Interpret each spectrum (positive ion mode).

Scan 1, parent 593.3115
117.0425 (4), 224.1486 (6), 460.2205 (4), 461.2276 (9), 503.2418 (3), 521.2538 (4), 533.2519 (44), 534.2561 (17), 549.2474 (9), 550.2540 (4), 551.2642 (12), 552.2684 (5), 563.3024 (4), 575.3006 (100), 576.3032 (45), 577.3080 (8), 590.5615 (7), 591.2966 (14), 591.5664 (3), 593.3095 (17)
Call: Neutral losses: H2O to 575.3006, C3H6 to 551.2642. RT 352 s.

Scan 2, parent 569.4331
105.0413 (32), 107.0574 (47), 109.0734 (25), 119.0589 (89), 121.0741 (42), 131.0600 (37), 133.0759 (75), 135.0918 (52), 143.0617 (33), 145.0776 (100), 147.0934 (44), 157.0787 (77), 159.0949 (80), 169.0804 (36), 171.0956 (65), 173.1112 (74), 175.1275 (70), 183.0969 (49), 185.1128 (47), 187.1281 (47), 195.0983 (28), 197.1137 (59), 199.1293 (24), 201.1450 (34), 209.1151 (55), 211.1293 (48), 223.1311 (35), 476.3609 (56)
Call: By mass alone: 135.0918 C8H11N2+, 133.0759 C8H9N2+, 131.0600 C8H7N2+. RT 358 s.

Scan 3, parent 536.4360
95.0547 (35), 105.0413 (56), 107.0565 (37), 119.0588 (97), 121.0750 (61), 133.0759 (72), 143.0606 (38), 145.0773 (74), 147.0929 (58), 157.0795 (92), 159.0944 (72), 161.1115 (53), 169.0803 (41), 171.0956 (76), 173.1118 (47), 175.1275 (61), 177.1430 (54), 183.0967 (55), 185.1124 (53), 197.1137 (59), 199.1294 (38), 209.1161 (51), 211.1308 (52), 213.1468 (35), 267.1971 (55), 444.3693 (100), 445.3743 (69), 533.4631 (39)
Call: By mass alone: 143.0606 C9H7N2+, 133.0759 C8H9N2+. RT 372 s.

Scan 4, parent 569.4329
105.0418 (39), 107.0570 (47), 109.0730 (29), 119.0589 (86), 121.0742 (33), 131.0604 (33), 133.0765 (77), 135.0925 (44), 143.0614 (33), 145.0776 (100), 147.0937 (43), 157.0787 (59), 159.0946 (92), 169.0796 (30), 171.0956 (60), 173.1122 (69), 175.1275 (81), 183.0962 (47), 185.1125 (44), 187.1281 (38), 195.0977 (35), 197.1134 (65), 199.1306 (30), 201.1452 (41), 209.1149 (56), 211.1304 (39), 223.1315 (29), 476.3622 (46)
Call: By mass alone: 133.0765 C8H9N2+, 131.0604 C8H7N2+. RT 355 s.

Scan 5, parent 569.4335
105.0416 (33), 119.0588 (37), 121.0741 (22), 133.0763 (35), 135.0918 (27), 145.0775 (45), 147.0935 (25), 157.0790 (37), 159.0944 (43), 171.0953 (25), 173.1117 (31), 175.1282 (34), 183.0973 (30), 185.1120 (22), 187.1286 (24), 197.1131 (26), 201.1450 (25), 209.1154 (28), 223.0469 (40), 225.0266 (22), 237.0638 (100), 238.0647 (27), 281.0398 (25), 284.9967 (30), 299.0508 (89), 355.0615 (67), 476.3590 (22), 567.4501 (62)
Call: By mass alone: 135.0918 C8H11N2+, 133.0763 C8H9N2+. RT 363 s.

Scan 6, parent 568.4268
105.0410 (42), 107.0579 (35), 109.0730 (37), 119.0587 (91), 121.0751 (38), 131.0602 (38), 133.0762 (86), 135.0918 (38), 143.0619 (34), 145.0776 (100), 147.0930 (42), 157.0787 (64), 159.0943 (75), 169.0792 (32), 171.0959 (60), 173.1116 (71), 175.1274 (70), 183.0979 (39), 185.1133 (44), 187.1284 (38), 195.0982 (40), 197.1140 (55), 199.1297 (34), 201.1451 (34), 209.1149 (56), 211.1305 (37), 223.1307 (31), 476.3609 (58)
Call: By mass alone: 135.0918 C8H11N2+, 133.0762 C8H9N2+, 131.0602 C8H7N2+. RT 373 s.

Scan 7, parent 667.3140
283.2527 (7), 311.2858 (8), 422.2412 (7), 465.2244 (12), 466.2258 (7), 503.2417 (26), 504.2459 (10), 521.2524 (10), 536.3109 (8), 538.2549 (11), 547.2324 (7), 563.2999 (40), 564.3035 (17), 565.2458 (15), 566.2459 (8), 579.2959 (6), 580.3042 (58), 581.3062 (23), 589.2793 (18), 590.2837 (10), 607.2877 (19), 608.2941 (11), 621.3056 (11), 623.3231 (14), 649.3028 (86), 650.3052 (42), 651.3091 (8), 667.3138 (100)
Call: Ion formula probably C38H43N4O7+. RT 350 s.
Fragment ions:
465.2244 C26H31N3O5+•
503.2417 C31H35O6+ (loss of C7H8N4O)
521.2524 C31H37O7+ (loss of C7H6N4)
538.2549 C29H36N3O7+ (loss of C9H7N)
547.2324 C33H31N4O4+ (loss of C5H12O3)
566.2459 C37H32N3O3+ (loss of CH11NO4)
579.2959 C35H39N4O4+ (loss of C3H4O3)
589.2793 C36H37N4O4+ (loss of C2H6O3)
621.3056 C37H41N4O5+ (loss of CH2O2)
623.3231 C37H43N4O5+ (loss of CO2)
649.3028 C38H41N4O6+ (loss of H2O)
667.3138 precursor

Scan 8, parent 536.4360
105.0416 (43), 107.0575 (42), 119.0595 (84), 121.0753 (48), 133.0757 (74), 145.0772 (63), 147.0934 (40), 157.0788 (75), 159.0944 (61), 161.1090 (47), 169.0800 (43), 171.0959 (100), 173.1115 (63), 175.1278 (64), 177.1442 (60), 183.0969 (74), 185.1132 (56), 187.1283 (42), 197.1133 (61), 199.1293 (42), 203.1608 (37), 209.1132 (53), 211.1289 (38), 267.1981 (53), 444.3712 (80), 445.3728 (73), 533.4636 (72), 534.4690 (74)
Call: Neutral losses: C3H9NO2 to 445.3728. By mass alone: 133.0757 C8H9N2+. RT 365 s.

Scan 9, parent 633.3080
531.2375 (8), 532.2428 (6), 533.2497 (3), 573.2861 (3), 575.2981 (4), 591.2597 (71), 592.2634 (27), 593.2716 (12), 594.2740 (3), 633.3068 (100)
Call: Ion formula probably C38H41N4O5+. This ion alone may not settle the call. RT 361 s.
Fragment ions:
531.2375 C33H31N4O3+ (loss of C5H10O2)
573.2861 C36H37N4O3+ (loss of C2H4O2)
591.2597 C35H35N4O5+ (loss of C3H6)
633.3068 precursor

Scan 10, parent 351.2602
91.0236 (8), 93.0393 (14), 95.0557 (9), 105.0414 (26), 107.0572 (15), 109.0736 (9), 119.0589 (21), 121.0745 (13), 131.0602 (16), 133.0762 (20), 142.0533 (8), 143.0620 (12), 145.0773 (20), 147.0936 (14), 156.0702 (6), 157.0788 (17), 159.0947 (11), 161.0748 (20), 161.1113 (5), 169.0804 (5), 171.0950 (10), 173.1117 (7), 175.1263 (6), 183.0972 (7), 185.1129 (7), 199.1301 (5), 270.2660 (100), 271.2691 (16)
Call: By mass alone: 133.0762 C8H9N2+, 131.0602 C8H7N2+. RT 359 s.

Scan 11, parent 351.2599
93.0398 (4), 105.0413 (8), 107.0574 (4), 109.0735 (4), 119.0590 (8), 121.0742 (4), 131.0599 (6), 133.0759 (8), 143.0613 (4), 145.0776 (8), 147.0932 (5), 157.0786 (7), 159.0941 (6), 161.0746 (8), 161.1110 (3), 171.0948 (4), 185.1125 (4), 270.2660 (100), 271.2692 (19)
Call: By mass alone: 133.0759 C8H9N2+, 131.0599 C8H7N2+. RT 361 s.

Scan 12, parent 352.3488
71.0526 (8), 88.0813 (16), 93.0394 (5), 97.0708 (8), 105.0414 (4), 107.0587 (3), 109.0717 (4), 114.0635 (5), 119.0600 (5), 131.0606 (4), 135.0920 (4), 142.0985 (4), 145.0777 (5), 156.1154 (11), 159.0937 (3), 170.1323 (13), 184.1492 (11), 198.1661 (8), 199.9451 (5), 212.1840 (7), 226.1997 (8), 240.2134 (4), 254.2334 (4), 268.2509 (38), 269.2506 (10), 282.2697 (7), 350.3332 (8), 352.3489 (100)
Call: By mass alone: 135.0920 C8H11N2+, 131.0606 C8H7N2+, 119.0600 C7H7N2+. RT 353 s.

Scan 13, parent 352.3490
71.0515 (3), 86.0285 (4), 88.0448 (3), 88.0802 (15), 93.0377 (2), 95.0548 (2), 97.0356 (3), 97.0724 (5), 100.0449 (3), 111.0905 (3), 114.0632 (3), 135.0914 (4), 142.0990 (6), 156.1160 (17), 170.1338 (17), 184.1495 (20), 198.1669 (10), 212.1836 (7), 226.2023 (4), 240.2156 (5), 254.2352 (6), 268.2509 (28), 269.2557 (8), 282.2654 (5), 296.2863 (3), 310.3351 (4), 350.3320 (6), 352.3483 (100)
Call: Neutral losses: C4H8 to 296.2863. By mass alone: 135.0914 C8H11N2+. RT 352 s.

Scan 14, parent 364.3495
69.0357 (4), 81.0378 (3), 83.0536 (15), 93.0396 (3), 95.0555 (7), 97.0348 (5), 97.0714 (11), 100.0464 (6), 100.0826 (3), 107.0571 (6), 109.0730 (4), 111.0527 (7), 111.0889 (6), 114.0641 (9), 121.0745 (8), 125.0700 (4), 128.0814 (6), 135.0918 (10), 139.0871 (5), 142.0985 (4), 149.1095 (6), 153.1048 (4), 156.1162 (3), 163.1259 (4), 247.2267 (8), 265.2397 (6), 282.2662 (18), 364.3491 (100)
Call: By mass alone: 139.0871 C7H11N2O+, 135.0918 C8H11N2+, 128.0814 C5H10N3O+. RT 356 s.

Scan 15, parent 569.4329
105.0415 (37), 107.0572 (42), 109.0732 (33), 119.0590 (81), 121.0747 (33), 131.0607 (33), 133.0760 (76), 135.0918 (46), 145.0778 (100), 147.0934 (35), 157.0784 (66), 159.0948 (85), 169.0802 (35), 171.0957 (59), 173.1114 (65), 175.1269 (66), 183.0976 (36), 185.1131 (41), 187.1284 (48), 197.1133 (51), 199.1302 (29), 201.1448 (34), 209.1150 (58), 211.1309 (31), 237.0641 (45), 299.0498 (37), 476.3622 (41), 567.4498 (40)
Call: By mass alone: 135.0918 C8H11N2+, 133.0760 C8H9N2+, 131.0607 C8H7N2+. RT 359 s.

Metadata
Source: Moorena bouillonii
Acquired on: impact HD
Study design: Crude extracts of field-collected -cultured Moorena bouillonii and related Lyngbya cyanobacteria from many tropical sites were profiled by LC-MS/MS for molecular networking. Samples include QC and analysis blanks; sites include shrimp-associated and non-associated collections.
Run details: latitude and longitude as deposited: 13.44 N, 144.63 E; shrimp association: shrimp; extract: dichloromethane-methanol (2:1); setting: Guam; material: cyanobacterial biomass
Dataset: Moorena bouillonii extracts
